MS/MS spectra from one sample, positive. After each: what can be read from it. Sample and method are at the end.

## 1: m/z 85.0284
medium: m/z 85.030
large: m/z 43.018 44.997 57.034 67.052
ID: Ion formula probably C4H5O2+. Confidence 0.76. Eluted at 19.9 min.
Peak assignments: 57.034 C3H5O+ loss of CO | 44.997 CHO2+ loss of C3H4 | 43.018 C2H3O+ loss of C2H2O

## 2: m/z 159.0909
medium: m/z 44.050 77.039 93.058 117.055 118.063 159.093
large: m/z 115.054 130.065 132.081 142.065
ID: C10H11N2+; most likely C10H10N2 as [M+H]+. No structure assigned. Confidence 0.79. Eluted at 20.6 min.
Possible structures for C10H10N2 [M+H]+ (probability): 1,2,3,4-tetrahydropyrrolo[2,3-b]indole, c1ccc2c3c([nH]c2c1)NCC3, p=0.15 | not listed, p=0.85
Peak assignments: 159.093 C10H11N2+ (precursor) | 142.065 C10H8N+ loss of NH3 | 132.081 C9H10N+ loss of HCN | 130.065 C9H8N+ loss of CH3N | 115.054 C9H7+ loss of CH4N2 | 93.058 C6H7N+• | 77.039 C6H5+ loss of C4H6N2 | 44.050 C2H6N+

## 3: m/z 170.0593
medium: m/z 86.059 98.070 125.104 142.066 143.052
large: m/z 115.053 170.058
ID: Tentative formulas, best first: C11H8NO+, score 0.89. Under C11H8NO+: peaks explained: 142.066 C10H8N+, 115.053 C9H7+. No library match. Eluted at 20.2 min.

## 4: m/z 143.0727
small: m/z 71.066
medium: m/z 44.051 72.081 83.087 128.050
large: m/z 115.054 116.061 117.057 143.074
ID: Losses from the precursor: HCN to 116.061. Fragments with one fitting formula: 128.050 C9H6N+, 115.054 C9H7+. No formula scored well. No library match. Eluted at 20.2 min.

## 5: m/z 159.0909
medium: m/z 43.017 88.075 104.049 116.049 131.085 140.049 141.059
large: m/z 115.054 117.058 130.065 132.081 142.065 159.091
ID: C10H11N2+; most likely C10H10N2 as [M+H]+. No structure assigned. Confidence 0.78. Eluted at 20.0 min.
Possible structures for C10H10N2 [M+H]+ (probability): 1,2,3,4-tetrahydropyrrolo[2,3-b]indole, c1ccc2c3c([nH]c2c1)NCC3, p=0.14 | not listed, p=0.86
Peak assignments: 159.091 C10H11N2+ (precursor) | 142.065 C10H8N+ loss of NH3 | 132.081 C9H10N+ loss of HCN | 130.065 C9H8N+ loss of CH3N | 117.058 C8H7N+• | 116.049 C8H6N+ loss of C2H5N | 115.054 C9H7+ loss of CH4N2 | 104.049 C7H6N+ loss of C3H5N

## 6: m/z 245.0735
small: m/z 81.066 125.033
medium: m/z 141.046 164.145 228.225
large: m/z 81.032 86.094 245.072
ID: Ion formula probably C7H14N2NaO6+. This scan alone may not settle the call. Eluted at 20.8 min.

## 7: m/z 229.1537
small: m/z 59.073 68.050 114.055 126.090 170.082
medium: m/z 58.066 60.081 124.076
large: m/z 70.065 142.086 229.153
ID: Tentatively Tmap, CC(C(=O)N1CCCC1C(=O)[O-])[N+](C)(C)C (C11H21N2O3, [M]+). Class: Carboxylic acids and derivatives. Confidence 0.70. Eluted at 20.7 min.
Possible structures for C11H20N2O3 [M]+ (probability): Tmap, CC(C(=O)N1CCCC1C(=O)[O-])[N+](C)(C)C, p=0.70 | not listed, p=0.30
Peak assignments: 229.153 C11H21N2O3+ (precursor) | 142.086 C7H12NO2+ loss of C4H9NO | 124.076 C7H10NO+ | 114.055 C5H8NO2+ | 70.065 C4H8N+ | 60.081 C3H10N+ | 58.066 C3H8N+

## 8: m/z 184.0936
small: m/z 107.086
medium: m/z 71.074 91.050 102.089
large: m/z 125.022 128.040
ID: The ion is C7H15NNaO3+. Another ion of the same compound would help confirm this. Eluted at 20.2 min.

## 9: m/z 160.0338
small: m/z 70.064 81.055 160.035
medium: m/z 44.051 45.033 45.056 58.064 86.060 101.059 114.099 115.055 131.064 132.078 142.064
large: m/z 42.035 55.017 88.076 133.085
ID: Fragments with one fitting formula: 115.055 C9H7+. No formula scored well. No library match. Eluted at 20.6 min.

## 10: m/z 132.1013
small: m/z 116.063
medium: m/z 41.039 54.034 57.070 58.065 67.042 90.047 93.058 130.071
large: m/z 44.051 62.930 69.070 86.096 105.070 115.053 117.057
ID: Likely Leucine, CC(C)CC(N)C(=O)O or a close isomer (C6H13NO2, [M+H]+). Eluted at 20.3 min.

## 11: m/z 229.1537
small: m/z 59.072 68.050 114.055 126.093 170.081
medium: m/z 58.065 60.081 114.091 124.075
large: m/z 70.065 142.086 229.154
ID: Tentatively Tmap, CC(C(=O)N1CCCC1C(=O)[O-])[N+](C)(C)C (C11H21N2O3, [M]+). Class: Carboxylic acids and derivatives. Confidence 0.70. Eluted at 20.1 min.
Possible structures for C11H20N2O3 [M]+ (probability): Tmap, CC(C(=O)N1CCCC1C(=O)[O-])[N+](C)(C)C, p=0.70 | not listed, p=0.30
Peak assignments: 229.154 C11H21N2O3+ (precursor) | 170.081 C8H12NO3+ loss of C3H9N | 142.086 C7H12NO2+ loss of C4H9NO | 124.075 C7H10NO+ | 114.091 C6H12NO+ | 114.055 C5H8NO2+ | 70.065 C4H8N+ | 68.050 C4H6N+ | 60.081 C3H10N+ | 58.065 C3H8N+

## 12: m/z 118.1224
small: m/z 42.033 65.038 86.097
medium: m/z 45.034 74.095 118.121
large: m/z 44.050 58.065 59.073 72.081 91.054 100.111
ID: [M+H]+ of C6H15NO, probably N,N-Diethylethanolamine, CCN(CC)CCO. Class: Organonitrogen compounds. Confidence 0.79. Eluted at 19.7 min.
Possible structures for C6H15NO [M+H]+ (probability): N,N-Diethylethanolamine, CCN(CC)CCO, p=0.79 | not listed, p=0.21
Peak assignments: 100.111 C6H14N+ loss of H2O | 74.095 C4H12N+ loss of C2H4O | 72.081 C4H10N+ loss of C2H6O | 58.065 C3H8N+ loss of C3H8O | 45.034 C2H5O+ loss of C4H11N | 44.050 C2H6N+ loss of C4H10O

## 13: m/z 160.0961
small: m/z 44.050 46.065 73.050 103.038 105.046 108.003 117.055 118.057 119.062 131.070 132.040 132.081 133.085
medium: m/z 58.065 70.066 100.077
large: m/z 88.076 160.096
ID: [M+H]+ of C7H13NO3, probably Betonicine, C[N+]1(C)CC(O)CC1C(=O)[O-]. Confidence 0.82. Eluted at 19.6 min.
Possible structures (probability): Betonicine, C[N+]1(C)CC(O)CC1C(=O)[O-] as [M+H]+, p=0.82 | 4-methyl-1,4-oxazepane-6-carboxylic acid, CN1CCOCC(C(=O)O)C1 as [M+H]+, p=0.05 | 4-hydroxy-1,1-dimethyl-3-pyrrolidin-1-iumcarboxylic acid, C[N+]1(C)CC(O)C(C(=O)O)C1 as [M]+, p=0.04 | not listed, p=0.09
Peak assignments: 160.096 C7H14NO3+ (precursor) | 131.070 C6H11O3+ loss of CH3N | 117.055 C5H9O3+ loss of C2H5N | 103.038 C4H7O3+ loss of C3H7N | 100.077 C5H10NO+ loss of C2H4O2 | 88.076 C4H10NO+ loss of C3H4O2 | 70.066 C4H8N+ pyrrolinium (proline/pyrrolidine immonium) | 58.065 C3H8N+ dimethyliminium | 46.065 C2H8N+ | 44.050 C2H6N+

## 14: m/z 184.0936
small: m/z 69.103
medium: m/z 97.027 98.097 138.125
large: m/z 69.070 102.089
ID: C7H15NNaO3+; most likely C7H15NO3 as [M+Na]+. No structure assigned. This scan alone may not settle the call. Confidence 0.70. Eluted at 20.7 min.
Peak assignments: 98.097 C6H12N+ loss of CH3NaO3 | 97.027 C3H6NaO2+ loss of C4H9NO | 69.070 C5H9+

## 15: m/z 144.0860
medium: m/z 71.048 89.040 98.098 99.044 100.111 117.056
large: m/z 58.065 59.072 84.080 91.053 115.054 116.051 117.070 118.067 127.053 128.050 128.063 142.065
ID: Fragments with one fitting formula: 58.065 C3H8N+. No formula scored well. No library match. Eluted at 19.7 min.

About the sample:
Species: Homo sapiens
Instrument: 6545 Q-TOF LC/MS
Dose: 10 uL injection
Study: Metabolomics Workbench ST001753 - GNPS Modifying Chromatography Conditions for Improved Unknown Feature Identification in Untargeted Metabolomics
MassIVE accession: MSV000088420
